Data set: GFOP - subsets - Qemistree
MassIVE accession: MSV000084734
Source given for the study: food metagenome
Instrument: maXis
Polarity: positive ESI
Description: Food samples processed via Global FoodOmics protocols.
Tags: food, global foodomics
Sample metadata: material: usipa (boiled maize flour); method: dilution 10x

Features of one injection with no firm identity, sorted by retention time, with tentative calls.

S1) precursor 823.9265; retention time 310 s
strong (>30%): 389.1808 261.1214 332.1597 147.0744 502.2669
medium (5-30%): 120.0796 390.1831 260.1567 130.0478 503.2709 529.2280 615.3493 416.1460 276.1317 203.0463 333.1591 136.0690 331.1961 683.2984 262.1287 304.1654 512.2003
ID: Fragments with one fitting formula: 147.0744 C5H11N2O3+, 130.0478 C5H8NO3+, 120.0796 C8H10N+. Commonly read as 120.0796 (phenylalanine immonium), though other structures fit. No formula scored well. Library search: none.

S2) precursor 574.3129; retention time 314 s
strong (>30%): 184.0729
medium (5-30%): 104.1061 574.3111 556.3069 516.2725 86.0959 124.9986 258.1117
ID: Likely formula C28H48NO9P ([M+H]+, ion C28H49NO9P+). Estimated probability 0.90.
Peak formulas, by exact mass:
574.3111 = C28H49NO9P+ precursor
184.0729 = C12H10NO+
124.9986 = C2H6O4P+
104.1061 = C5H14NO+
86.0959 = C5H12N+

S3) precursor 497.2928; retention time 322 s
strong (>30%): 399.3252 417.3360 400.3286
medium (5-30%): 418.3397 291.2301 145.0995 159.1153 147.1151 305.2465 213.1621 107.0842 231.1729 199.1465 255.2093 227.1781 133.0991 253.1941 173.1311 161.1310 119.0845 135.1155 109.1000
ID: Ion formula C27H45O6S+; adduct and structure open.

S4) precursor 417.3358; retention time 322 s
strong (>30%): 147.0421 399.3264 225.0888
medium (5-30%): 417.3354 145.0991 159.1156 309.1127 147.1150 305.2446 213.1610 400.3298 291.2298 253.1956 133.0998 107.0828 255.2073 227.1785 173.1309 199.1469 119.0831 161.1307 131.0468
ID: Likely formula C27H48O5 ([M+H-2H2O]+, ion C27H45O3+). Likely class: Steroids and steroid derivatives. Estimated probability 0.84.
Candidates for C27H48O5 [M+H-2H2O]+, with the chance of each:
10% Latimerol, CC(CCCC(CO)CO)C1CCC2C3C(O)CC4CC(O)CCC4(C)C3CC(O)C12C
4% 5beta-Bufol, CC(CCCC(C)(O)CO)C1CCC2C3C(O)CC4CC(O)CCC4(C)C3CC(O)C12C
86% none of these
Peak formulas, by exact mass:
417.3354 = C27H45O3+ precursor
305.2446 = C20H33O2+ (loss of C7H12O)
291.2298 = C19H31O2+ (loss of C8H14O)
255.2073 = C19H27+ (loss of C8H18O3)
227.1785 = C17H23+ (loss of C10H22O3)
213.1610 = C16H21+
199.1469 = C15H19+
173.1309 = C13H17+
161.1307 = C12H17+
159.1156 = C12H15+
147.1150 = C11H15+
147.0421 = C9H7O2+
145.0991 = C11H13+
133.0998 = C10H13+
131.0468 = C9H7O+

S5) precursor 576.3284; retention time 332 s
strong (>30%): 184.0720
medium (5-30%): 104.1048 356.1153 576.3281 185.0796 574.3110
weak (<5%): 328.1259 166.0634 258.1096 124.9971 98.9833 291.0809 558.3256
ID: A weak lead: LPC 20:4;O2, C28H50NO9P, [M+H]+. Estimated probability 0.67.
Peak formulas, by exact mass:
576.3281 = C28H51NO9P+ precursor
328.1259 = C15H23NO5P+
185.0796 = C9H13O4+
184.0720 = C5H15NO4P+

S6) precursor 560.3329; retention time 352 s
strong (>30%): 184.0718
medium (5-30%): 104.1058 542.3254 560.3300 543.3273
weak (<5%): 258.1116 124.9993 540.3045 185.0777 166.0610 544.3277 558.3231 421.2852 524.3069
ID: Likely the lipid LPC 20:4;O (C28H50NO8P, [M+H]+). Estimated probability 0.79.
Peak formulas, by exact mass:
258.1116 = C15H16NO3+
184.0718 = C5H15NO4P+
124.9993 = C2H6O4P+
104.1058 = C5H14NO+

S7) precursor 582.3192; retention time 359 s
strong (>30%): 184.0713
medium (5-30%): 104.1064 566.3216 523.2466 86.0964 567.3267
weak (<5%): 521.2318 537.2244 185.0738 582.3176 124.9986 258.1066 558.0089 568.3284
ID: Tentative composition C30H49NO8P+. Another ion of the same compound would help confirm this. Estimated probability 0.66.
Peak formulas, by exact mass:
582.3176 = C30H49NO8P+ precursor
184.0713 = C5H15NO4P+
104.1064 = C5H14NO+
86.0964 = C5H12N+

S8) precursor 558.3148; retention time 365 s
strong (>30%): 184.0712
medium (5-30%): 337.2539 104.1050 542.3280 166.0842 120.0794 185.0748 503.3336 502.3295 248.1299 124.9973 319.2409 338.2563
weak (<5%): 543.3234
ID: Tentative composition C26H50NNaO8P+. Another ion of the same compound would help confirm this. Estimated probability 0.77.
Peak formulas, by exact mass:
319.2409 = C24H31+
166.0842 = C9H12NO2+
120.0794 = C8H10N+
104.1050 = C5H14NO+

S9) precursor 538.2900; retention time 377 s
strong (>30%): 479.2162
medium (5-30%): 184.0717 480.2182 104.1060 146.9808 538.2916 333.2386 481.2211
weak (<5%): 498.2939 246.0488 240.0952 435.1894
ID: Ion formula C26H46NNaO7P+; adduct and structure open.

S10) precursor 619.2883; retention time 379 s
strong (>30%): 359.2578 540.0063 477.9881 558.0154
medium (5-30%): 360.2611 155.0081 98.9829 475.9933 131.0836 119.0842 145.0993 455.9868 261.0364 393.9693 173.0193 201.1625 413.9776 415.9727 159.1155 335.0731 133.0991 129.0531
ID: Ion formula C29H48O12P+; adduct and structure open.

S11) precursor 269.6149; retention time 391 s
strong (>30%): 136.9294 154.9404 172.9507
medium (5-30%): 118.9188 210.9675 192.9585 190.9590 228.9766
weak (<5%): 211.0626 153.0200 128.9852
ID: Likely inorganic or metal-containing ion. Estimated probability 0.80.

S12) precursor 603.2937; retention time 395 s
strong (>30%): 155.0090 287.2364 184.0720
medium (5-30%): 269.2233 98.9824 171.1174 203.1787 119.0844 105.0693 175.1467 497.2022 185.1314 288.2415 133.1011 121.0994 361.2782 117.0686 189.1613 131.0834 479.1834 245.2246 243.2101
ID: Fragments with one fitting formula: 121.0994 C9H13+, 119.0844 C9H11+, 117.0686 C9H9+, 105.0693 C8H9+. No formula scored well. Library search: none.

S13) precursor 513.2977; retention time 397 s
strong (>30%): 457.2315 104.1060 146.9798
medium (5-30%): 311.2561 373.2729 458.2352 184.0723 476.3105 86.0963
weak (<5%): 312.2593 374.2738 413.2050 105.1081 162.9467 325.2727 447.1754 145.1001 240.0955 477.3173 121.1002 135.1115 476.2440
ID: Precursor loses C4H8 to 457.2315. Fragments with one fitting formula: 104.1060 C5H14NO+, 86.0963 C5H12N+. Commonly read as 104.1060 (choline), though other structures fit. No formula scored well. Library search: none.

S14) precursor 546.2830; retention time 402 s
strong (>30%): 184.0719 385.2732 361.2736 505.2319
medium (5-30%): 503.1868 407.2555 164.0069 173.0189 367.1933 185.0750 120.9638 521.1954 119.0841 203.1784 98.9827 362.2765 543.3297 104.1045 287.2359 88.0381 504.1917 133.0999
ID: Likely the lipid LPS 20:4 (C26H44NO9P, [M+H]+).

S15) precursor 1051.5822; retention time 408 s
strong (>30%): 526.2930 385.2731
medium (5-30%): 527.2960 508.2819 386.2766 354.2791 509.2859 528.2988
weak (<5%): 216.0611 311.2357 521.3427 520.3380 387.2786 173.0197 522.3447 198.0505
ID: Tentative composition C54H89N2O14P2+. Much of the strong signal is not assigned to this ion.
